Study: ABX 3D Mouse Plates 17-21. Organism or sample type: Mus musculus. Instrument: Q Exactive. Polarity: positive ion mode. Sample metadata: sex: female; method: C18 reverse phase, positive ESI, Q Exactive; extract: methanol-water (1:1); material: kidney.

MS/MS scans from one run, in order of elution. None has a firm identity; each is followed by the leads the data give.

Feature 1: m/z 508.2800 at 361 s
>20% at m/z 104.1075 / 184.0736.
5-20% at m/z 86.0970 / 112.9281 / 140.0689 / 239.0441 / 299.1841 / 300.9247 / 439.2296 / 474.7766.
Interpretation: By mass alone: 104.1075 C5H14NO+, 86.0970 C5H12N+. Candidate ion formulas, none certain: C25H44NNaO6P+ 0.15. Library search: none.

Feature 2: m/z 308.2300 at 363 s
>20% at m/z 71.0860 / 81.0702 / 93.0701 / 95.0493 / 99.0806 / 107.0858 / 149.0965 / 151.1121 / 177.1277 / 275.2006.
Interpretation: Best ion formula, uncertain: C19H31O3+. The selected precursor is its M+1 isotope peak.

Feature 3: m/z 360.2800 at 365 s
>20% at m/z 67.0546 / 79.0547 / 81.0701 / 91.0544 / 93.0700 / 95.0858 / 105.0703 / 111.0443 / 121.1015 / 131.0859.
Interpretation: By mass alone: 131.0859 C10H11+, 121.1015 C9H13+, 111.0443 C6H7O2+, 105.0703 C8H9+, 95.0858 C7H11+, 93.0700 C7H9+, 91.0544 C7H7+, 81.0701 C6H9+, 79.0547 C6H7+, 67.0546 C5H7+. Formula: undetermined. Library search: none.

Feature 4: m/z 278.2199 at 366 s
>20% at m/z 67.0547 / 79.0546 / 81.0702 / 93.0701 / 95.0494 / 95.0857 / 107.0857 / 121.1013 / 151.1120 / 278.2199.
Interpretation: A weak lead: FA 18:3;O, C18H30O3, [M+H-H2O]+. The selected precursor is its M+1 isotope peak.

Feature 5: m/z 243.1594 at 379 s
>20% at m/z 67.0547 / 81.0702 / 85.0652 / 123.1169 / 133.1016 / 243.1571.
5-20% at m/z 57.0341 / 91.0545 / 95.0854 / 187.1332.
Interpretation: Candidate ion formulas, none certain: C13H23O4+ 0.89. Top candidate: [M+H]+ of C13H22O4. Assuming C13H23O4+: fragments: 187.1332 C10H19O3+, 133.1016 C10H13+, 123.1169 C9H15+, 95.0854 C7H11+, 91.0545 C7H7+, 85.0652 C5H9O+, 81.0702 C6H9+, 67.0547 C5H7+, 57.0341 C3H5O+. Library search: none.

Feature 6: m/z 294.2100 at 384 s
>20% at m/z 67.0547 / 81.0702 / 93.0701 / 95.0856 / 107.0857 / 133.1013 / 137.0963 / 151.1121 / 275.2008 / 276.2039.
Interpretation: By mass alone: 93.0701 C7H9+, 81.0702 C6H9+, 67.0547 C5H7+. Formula: undetermined. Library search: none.

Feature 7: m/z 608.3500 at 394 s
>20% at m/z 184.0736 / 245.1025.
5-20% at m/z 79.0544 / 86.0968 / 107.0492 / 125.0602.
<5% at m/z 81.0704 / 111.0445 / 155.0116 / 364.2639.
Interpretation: By mass alone: 125.0602 C7H9O2+, 107.0492 C7H7O+, 86.0968 C5H12N+, 79.0544 C6H7+. Formula: undetermined. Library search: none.

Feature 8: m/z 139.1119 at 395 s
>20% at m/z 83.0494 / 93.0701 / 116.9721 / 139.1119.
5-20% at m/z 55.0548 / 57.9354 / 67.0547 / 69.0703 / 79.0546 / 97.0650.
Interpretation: C9H15O+; most likely C9H14O as [M+H]+. No structure assigned.
Peak formulas, by exact mass: 139.1119 = C9H15O+ precursor; 97.0650 = C6H9O+ (C3H6 lost); 93.0701 = C7H9+ (C2H6O lost); 83.0494 = C5H7O+ (C4H8 lost); 79.0546 = C6H7+ (C3H8O lost); 69.0703 = C5H9+ (C4H6O lost); 67.0547 = C5H7+ (C4H8O lost); 55.0548 = C4H7+ (C5H8O lost)
Possible structures for C9H14O [M+H]+ (probability): 2,4-Nonadienal, CCCCC=CC=CC=O (0.27); 7-methylocta-2,4-dienal, CC(C)CC=CC=CC=O (0.03); something else (0.70)

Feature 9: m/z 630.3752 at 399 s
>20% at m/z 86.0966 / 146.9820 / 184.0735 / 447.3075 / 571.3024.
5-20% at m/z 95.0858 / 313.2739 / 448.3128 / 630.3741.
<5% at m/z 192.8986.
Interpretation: A weak lead: PC 22:1;O, C30H58NO9P, [M+Na]+.
Peak formulas, by exact mass: 630.3741 = C30H58NNaO9P+ precursor; 571.3024 = C27H49NaO9P+ (C3H9N lost); 447.3075 = C25H44NaO5+; 313.2739 = C19H37O3+; 146.9820 = C2H5NaO4P+; 95.0858 = C7H11+; 86.0966 = C5H12N+

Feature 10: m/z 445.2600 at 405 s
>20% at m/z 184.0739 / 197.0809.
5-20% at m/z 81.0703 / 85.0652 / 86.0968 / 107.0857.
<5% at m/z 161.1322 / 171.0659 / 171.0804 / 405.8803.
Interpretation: By mass alone: 107.0857 C8H11+, 86.0968 C5H12N+, 85.0652 C5H9O+, 81.0703 C6H9+. Formula: undetermined. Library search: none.

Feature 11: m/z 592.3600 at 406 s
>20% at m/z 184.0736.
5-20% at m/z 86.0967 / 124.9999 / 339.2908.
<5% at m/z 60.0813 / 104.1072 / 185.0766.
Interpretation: Best ion formula, uncertain: C29H55NO9P+. Class: Glycerophospholipids.
Peak formulas, by exact mass: 339.2908 = C21H39O3+; 184.0736 = C5H15NO4P+; 124.9999 = C2H6O4P+; 86.0967 = C5H12N+

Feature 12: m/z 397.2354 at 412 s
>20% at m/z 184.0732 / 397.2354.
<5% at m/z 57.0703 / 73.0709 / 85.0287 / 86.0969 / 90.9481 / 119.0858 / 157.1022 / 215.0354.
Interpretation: By mass alone: 119.0858 C9H11+, 86.0969 C5H12N+, 85.0287 C4H5O2+, 57.0703 C4H9+. Formula: undetermined. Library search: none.

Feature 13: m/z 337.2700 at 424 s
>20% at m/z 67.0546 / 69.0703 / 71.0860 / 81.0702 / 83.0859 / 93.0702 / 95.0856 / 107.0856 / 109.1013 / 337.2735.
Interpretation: By mass alone: 109.1013 C8H13+, 107.0856 C8H11+, 95.0856 C7H11+, 93.0702 C7H9+, 83.0859 C6H11+, 81.0702 C6H9+, 71.0860 C5H11+, 69.0703 C5H9+, 67.0546 C5H7+. Candidate ion formulas, none certain: C16H37N2O5+ 0.11. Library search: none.

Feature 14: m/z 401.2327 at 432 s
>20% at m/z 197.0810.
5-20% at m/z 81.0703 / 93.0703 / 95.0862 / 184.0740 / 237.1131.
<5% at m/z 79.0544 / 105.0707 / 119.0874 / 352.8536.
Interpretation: Best ion formula, uncertain: C24H33O5+.
Peak formulas, by exact mass: 237.1131 = C13H17O4+; 197.0810 = C10H13O4+; 184.0740 = C9H12O4+•; 105.0707 = C8H9+; 95.0862 = C7H11+; 93.0703 = C7H9+; 81.0703 = C6H9+; 79.0544 = C6H7+

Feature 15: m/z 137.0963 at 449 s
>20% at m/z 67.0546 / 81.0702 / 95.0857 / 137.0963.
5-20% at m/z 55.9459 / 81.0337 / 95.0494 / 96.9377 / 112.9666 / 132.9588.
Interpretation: The ion is C9H13O+. This scan alone may not settle the call.
Peak formulas, by exact mass: 137.0963 = C9H13O+ precursor; 95.0857 = C7H11+ (C2H2O lost); 95.0494 = C6H7O+ (C3H6 lost); 81.0702 = C6H9+ (C3H4O lost); 81.0337 = C5H5O+ (C4H8 lost); 67.0546 = C5H7+ (C4H6O lost)
